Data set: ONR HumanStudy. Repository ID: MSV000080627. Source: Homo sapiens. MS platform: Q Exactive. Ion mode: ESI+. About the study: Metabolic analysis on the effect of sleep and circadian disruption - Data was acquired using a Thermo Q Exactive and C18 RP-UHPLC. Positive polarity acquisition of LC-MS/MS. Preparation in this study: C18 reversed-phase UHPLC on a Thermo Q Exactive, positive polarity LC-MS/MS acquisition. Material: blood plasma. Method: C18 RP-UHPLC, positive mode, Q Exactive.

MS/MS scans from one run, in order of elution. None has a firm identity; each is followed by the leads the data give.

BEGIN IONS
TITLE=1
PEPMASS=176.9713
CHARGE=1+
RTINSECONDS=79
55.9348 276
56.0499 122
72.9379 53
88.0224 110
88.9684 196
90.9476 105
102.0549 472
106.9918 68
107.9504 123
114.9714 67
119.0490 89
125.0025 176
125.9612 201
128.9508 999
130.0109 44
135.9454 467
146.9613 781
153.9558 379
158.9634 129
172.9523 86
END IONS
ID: Reads as inorganic or metal-containing ion.

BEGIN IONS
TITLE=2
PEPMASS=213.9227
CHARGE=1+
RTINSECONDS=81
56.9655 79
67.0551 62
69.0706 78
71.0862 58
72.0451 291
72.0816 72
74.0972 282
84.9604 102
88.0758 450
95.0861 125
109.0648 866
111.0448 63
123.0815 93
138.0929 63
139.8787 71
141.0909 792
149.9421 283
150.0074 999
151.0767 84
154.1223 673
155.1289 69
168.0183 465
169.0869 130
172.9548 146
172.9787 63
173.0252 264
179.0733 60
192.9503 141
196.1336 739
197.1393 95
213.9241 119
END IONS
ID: Reads as inorganic or metal-containing ion. A better scan would help confirm this.

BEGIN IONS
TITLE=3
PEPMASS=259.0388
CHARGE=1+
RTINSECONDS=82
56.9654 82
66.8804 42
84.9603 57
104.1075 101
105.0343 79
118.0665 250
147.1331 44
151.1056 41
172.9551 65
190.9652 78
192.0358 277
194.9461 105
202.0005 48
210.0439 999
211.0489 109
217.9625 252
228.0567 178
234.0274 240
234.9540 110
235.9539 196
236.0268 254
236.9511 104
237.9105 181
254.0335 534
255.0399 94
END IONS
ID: Reads as metal adduct ion.

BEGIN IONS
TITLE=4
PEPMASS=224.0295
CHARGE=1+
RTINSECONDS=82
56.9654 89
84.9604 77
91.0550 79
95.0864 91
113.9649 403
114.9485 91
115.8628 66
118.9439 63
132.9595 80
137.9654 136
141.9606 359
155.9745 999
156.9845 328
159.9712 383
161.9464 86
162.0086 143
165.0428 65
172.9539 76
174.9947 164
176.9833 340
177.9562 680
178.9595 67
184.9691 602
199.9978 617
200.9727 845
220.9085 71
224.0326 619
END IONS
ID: Reads as inorganic or metal-containing ion.

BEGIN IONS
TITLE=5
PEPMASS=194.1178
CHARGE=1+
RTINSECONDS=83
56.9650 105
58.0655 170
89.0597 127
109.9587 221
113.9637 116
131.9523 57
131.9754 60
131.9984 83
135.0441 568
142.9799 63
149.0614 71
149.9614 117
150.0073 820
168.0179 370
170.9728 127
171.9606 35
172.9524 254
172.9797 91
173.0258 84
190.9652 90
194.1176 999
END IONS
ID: Ion formula probably C11H16NO2+. Much of the strong signal is not assigned to this ion.

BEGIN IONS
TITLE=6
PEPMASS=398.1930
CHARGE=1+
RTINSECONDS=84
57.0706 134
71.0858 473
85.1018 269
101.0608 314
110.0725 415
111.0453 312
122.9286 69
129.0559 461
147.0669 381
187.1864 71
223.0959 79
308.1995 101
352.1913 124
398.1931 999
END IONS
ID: Small ions: 101.0608 C5H9O2+, 85.1018 C6H13+, 71.0858 C5H11+, 57.0706 C4H9+.

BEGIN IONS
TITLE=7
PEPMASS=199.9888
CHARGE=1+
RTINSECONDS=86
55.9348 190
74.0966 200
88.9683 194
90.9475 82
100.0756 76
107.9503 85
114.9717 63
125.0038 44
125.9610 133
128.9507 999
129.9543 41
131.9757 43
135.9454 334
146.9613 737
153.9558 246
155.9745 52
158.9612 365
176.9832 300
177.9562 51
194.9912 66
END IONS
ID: Reads as inorganic or metal-containing ion.

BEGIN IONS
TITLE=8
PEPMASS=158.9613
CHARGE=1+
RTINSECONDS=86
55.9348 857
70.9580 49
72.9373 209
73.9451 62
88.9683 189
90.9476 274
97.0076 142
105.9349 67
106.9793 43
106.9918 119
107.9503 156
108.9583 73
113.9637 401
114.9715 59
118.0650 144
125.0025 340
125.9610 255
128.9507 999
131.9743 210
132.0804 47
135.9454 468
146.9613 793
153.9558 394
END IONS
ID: Reads as inorganic or metal-containing ion.
